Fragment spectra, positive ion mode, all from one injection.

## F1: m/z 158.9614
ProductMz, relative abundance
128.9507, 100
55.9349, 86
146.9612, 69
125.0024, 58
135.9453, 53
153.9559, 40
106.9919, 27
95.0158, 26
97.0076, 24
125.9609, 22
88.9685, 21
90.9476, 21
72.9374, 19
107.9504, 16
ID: Likely inorganic or metal-containing ion. Observed at 3 s.

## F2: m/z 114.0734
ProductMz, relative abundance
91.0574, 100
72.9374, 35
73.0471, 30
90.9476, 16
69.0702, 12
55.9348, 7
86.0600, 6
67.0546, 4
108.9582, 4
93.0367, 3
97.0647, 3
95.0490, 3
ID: Unassigned. Observed at 3 s.

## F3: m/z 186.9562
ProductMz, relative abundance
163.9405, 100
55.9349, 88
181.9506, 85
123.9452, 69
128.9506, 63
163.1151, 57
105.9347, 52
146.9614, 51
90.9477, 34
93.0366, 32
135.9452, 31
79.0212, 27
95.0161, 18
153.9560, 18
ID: Likely inorganic or metal-containing ion. Observed at 4 s.

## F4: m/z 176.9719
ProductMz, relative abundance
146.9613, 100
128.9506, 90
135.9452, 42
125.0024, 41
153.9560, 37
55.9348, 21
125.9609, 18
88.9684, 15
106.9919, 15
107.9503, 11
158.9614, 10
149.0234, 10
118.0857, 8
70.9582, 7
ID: Likely inorganic or metal-containing ion. Observed at 4 s.

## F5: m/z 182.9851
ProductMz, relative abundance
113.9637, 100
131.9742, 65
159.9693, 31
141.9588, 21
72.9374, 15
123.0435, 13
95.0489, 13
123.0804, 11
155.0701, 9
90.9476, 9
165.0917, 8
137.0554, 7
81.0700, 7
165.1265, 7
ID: Likely inorganic or metal-containing ion. This scan alone may not settle the call. Observed at 6 s.

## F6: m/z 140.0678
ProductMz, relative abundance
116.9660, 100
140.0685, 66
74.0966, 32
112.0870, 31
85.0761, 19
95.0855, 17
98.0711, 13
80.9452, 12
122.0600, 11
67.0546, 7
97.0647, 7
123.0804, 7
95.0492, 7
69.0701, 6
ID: Tentative composition C5H11NNaO2+. The call may need more than this one scan. Much of the strong signal is not assigned to this ion. Observed at 9 s.

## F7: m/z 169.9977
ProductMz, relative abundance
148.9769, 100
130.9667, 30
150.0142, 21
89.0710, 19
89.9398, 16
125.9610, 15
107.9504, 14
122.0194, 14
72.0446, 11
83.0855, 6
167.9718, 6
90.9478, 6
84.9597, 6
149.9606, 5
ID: Likely inorganic or metal-containing ion. Observed at 9 s.

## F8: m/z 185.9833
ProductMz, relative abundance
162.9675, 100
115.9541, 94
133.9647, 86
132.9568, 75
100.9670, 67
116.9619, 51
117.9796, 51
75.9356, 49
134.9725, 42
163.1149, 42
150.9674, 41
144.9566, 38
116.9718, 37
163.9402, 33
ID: Likely inorganic or metal-containing ion. Observed at 14 s.

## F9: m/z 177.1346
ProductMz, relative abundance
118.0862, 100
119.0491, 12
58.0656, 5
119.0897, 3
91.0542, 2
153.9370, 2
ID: Ion C6H17N4O2+, likely [M+H]+ of C6H16N4O2; structure open. Observed at 16 s.
Candidates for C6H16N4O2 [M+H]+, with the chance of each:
NC(N)=NCCNCC(O)CO (in silico): 0.15
2-[(4S)-4-amino-5,5-dihydroxypentyl]guanidine, NC(N)=NCCCC(N)C(O)O: 0.06
none of these: 0.79

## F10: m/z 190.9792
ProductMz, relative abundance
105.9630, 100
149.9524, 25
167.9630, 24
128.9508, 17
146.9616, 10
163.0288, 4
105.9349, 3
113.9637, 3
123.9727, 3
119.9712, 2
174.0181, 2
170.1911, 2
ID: Likely inorganic or metal-containing ion. Observed at 18 s.

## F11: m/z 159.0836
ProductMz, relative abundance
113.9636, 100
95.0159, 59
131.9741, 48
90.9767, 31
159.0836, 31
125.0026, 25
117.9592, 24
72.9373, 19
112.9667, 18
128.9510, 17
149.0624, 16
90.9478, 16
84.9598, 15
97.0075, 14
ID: Tentative composition C8H15OS+. The call may need more than this one scan. Much of the strong signal is not assigned to this ion. Observed at 19 s.

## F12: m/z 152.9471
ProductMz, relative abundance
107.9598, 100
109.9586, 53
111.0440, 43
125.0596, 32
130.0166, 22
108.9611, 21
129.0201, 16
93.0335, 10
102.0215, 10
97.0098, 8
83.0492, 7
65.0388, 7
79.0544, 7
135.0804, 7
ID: Not annotated. Observed at 19 s.

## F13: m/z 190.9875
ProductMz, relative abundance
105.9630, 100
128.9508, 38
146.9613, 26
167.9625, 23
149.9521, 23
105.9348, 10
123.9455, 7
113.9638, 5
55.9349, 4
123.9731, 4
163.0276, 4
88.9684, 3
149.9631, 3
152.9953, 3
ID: Likely inorganic or metal-containing ion. Observed at 22 s.

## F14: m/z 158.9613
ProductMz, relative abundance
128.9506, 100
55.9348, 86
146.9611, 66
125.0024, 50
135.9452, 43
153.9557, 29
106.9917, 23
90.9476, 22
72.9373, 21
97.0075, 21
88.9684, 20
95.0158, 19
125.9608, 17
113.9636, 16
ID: Likely inorganic or metal-containing ion. Observed at 63 s.

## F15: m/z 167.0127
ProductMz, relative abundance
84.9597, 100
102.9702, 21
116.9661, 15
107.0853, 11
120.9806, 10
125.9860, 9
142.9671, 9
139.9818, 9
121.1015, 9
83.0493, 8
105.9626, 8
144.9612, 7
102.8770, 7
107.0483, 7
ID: Likely inorganic or metal-containing ion. Observed at 64 s.

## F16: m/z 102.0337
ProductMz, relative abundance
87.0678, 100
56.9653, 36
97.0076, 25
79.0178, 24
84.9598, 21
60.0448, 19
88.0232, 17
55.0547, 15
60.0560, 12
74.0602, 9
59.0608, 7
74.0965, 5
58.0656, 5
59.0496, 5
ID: No annotation. Observed at 65 s.

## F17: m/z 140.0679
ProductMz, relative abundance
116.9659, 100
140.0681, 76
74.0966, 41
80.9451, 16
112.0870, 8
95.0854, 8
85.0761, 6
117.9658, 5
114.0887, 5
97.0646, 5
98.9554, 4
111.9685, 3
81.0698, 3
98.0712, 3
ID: Tentative composition C5H11NNaO2+. The call may need more than this one scan. Much of the strong signal is not assigned to this ion. Observed at 70 s.

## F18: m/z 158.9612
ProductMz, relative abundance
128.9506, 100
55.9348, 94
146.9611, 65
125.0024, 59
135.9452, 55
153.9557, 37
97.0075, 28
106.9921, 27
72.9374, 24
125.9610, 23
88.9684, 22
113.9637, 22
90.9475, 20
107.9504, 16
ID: Likely inorganic or metal-containing ion. Observed at 94 s.

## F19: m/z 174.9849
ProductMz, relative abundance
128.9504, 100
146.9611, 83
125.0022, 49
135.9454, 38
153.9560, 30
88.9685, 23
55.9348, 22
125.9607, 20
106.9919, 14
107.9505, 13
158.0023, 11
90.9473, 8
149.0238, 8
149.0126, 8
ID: Likely inorganic or metal-containing ion. Observed at 101 s.

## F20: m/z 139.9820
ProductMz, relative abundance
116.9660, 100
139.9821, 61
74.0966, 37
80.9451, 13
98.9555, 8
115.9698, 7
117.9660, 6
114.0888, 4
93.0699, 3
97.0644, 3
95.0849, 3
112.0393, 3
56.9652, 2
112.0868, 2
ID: Likely inorganic or metal-containing ion. This scan alone may not settle the call. Observed at 101 s.

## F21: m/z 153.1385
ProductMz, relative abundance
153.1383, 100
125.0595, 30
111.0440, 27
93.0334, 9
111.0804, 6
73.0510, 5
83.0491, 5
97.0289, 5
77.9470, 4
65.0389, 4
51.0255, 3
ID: By mass alone: 65.0389 C5H5+. Observed at 109 s.

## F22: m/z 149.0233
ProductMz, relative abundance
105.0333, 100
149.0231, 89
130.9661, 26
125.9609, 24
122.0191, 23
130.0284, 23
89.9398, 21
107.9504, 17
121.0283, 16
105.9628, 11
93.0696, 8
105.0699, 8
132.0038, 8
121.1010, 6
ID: Precursor loses CO to 121.0283, CO2 to 105.0333. Composition C8H5O3+; not identified further. Observed at 113 s.

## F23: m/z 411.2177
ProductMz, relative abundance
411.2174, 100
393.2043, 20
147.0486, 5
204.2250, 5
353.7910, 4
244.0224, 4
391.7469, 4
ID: Candidate ion formulas, none certain: C25H31O5+ (score 0.43, explains 30%). Observed at 120 s.

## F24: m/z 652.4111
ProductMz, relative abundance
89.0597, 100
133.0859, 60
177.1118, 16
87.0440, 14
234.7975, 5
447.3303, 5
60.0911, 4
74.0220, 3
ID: Likely HO-PEG14-OH, OCCOCCOCCOCCOCCOCCOCCOCCOCCOCCOCCOCCOCCOCCO (C28H58O15, [M+NH4]+). Likely class: Organooxygen compounds. Observed at 122 s.
Candidates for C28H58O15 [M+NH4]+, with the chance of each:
HO-PEG14-OH, OCCOCCOCCOCCOCCOCCOCCOCCOCCOCCOCCOCCOCCOCCO: 0.85
none of these: 0.15

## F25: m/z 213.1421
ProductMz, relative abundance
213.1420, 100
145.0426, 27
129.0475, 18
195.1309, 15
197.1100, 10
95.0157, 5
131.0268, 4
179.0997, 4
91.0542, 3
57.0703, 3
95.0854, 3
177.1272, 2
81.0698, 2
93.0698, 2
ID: Precursor loses H2O to 195.1309. By mass alone: 95.0854 C7H11+, 93.0698 C7H9+, 81.0698 C6H9+, 57.0703 C4H9+. Observed at 123 s.

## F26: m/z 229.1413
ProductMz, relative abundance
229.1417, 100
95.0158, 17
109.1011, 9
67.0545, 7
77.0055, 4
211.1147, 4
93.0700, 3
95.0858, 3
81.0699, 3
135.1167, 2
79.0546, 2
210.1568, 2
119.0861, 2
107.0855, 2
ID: Unassigned. Observed at 124 s.

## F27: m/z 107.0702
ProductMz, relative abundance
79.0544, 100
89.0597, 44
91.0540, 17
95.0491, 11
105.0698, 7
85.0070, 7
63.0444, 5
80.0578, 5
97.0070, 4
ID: Precursor loses H2O to 89.0597. Composition C4H11O3+; not identified further. This scan alone may not settle the call. Much of the strong signal is not assigned to this ion. Observed at 124 s.

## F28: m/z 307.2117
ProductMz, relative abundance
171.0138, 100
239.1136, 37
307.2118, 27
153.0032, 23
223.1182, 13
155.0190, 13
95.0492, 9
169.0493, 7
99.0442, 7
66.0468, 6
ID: By mass alone: 99.0442 C5H7O2+, 95.0492 C6H7O+. Observed at 125 s.

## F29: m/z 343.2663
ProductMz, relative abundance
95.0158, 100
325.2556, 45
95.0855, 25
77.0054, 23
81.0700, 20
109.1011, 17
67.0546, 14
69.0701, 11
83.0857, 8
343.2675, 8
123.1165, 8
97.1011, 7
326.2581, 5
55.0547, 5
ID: Precursor loses H2O to 325.2556. Ion C20H39O2S+, likely [M+H]+ of C20H38O2S; structure open. Observed at 126 s.
Candidates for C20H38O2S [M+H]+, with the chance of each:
CCCCCC=CCC=CCCCCCCCCS(=O)CCO (in silico): 0.18
none of these: 0.82

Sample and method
Instrument: Q Exactive
Method: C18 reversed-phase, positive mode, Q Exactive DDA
Run type: blank
Title: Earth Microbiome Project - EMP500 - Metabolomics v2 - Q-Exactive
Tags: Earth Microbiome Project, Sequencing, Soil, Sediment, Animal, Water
